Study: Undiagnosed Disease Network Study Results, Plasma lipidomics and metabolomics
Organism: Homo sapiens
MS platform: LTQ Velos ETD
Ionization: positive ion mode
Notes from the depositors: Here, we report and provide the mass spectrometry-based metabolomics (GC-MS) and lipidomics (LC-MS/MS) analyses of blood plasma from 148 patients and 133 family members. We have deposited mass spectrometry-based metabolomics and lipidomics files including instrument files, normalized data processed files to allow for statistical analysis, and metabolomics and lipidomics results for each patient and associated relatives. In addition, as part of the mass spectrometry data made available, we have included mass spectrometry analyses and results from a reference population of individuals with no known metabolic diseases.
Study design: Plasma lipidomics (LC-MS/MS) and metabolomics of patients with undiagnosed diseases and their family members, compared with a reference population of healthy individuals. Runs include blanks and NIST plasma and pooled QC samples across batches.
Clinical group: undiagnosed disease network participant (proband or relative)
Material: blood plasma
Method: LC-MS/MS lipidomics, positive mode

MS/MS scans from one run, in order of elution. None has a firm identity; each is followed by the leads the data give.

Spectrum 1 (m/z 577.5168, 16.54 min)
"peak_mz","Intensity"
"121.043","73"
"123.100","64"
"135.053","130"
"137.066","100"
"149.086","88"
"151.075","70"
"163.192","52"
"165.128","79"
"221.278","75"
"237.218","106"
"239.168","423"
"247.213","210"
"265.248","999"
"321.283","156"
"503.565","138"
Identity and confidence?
Best ion formula, uncertain: C37H69O4+. This scan alone may not settle the call. Much of the strong signal is not assigned to this ion.

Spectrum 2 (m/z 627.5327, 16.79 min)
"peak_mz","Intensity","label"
"91.054","173","C7H7+"
"93.069","107","C7H9+"
"95.085","305","C7H11+"
"97.101","103","C7H13+"
"105.070","154","C8H9+"
"107.085","76","C8H11+"
"109.101","175","C8H13+"
"111.116","53","C8H15+"
"117.070","75","C9H9+"
"119.085","236","C9H11+"
"121.101","92","C9H13+"
"123.117","87","C9H15+"
"131.085","81","C10H11+"
"133.101","178","C10H13+"
"137.132","50","C10H17+"
"145.101","51","C11H13+"
"147.117","85","C11H15+"
"157.101","45","C12H13+"
"161.132","48","C12H17+"
"171.117","41","C13H15+"
"175.148","40","C13H19+"
"203.179","207","C15H23+"
"267.268","67","C18H35O+"
"269.226","53","C20H29+"
"341.304","999","C21H41O3+"
"395.315","97","C24H43O4+"
"627.534","408","C41H71O4+ (precursor)"
What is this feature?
Best ion formula, uncertain: C41H71O4+.

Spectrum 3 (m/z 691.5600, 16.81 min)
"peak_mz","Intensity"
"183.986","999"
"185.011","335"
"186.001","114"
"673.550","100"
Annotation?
Reads as inorganic or metal-containing ion. (p = 0.80)

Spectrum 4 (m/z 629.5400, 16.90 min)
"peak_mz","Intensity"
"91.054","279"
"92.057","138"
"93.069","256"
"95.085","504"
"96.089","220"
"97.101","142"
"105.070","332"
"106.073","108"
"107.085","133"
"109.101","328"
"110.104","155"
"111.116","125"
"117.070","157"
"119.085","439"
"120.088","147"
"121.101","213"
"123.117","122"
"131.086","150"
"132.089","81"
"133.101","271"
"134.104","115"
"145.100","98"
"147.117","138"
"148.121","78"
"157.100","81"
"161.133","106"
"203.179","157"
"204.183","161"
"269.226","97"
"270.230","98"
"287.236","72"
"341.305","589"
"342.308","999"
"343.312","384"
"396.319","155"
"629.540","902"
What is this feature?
Small ions: 147.117 C11H15+, 145.100 C11H13+, 133.101 C10H13+, 131.086 C10H11+, 123.117 C9H15+, 121.101 C9H13+, 119.085 C9H11+, 117.070 C9H9+, 111.116 C8H15+, 109.101 C8H13+, 107.085 C8H11+, 105.070 C8H9+, 97.101 C7H13+, 95.085 C7H11+, 93.069 C7H9+, 91.054 C7H7+. Often a marker: 91.054 (benzyl or tropylium); isomers are possible.

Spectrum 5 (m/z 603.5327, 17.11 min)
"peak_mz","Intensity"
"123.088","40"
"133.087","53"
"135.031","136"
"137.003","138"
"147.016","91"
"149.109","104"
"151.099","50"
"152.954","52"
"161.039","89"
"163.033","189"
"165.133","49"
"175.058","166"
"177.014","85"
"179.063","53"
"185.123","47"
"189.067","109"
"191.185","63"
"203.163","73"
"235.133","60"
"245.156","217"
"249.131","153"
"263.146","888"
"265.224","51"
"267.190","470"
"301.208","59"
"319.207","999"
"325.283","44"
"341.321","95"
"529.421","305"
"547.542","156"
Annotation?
Best ion formula, uncertain: C39H71O4+.

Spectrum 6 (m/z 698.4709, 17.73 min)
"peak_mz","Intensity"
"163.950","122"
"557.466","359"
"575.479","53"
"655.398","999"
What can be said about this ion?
Ion formula C36H70NNaO8P+; adduct and structure open. This scan alone may not settle the call. Much of the strong signal is not assigned to this ion.

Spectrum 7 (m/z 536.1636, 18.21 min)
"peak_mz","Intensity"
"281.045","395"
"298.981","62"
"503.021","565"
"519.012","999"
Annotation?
Reads as siloxane background ion. This scan alone may not settle the call. (p = 0.93)

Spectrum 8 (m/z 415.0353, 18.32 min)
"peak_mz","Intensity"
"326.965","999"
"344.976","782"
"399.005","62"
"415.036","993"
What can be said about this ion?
Reads as inorganic or metal-containing ion. (p = 0.80)

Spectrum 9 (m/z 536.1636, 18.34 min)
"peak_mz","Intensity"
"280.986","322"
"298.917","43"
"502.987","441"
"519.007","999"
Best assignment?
Reads as siloxane background ion. This scan alone may not settle the call. (p = 0.93)

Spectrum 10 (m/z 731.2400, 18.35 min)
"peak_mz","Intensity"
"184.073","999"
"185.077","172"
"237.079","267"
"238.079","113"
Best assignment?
Formula candidates: C36H40N2NaO13+ 0.19.

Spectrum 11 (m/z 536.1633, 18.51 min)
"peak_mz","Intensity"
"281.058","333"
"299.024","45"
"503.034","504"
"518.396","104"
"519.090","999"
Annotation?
Reads as siloxane background ion. This scan alone may not settle the call. (p = 0.93)

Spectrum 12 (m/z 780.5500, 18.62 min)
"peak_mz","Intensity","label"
"121.162","40",""
"146.982","637","C2H5NaO4P+"
"149.121","52",""
"199.170","43",""
"217.841","57",""
"330.010","53",""
"465.231","58",""
"475.993","45",""
"573.682","49",""
"575.502","296",""
"597.484","999",""
"639.029","55",""
"647.559","54",""
"662.530","59",""
"721.477","630","C39H71NaO8P+ (loss of C3H9N)"
"729.109","58",""
"757.491","50",""
"780.550","453","C42H80NNaO8P+ (precursor)"
Best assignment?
Ion C42H80NNaO8P+, likely [M+Na]+ of C42H80NO8P; structure open. Class: Glycerophospholipids. (p = 0.81)

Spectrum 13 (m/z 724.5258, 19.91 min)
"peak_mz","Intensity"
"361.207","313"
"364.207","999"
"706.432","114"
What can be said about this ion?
Ion formula C41H75NO7P+; adduct and structure open. This scan alone may not settle the call.

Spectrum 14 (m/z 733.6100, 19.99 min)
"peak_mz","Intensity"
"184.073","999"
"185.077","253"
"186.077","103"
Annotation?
Best ion formula, uncertain: C41H84N2O6P+. The selected precursor is its M+2 isotope peak. (p = 0.68)

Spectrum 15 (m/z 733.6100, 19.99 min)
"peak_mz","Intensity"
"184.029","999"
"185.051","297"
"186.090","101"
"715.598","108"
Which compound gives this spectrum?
Best ion formula, uncertain: C41H84N2O6P+. The selected precursor is its M+2 isotope peak. (p = 0.70)

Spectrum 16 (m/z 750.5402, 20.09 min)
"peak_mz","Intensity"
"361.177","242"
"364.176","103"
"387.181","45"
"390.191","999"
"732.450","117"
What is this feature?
Ion formula C43H77NO7P+; adduct and structure open. This scan alone may not settle the call.
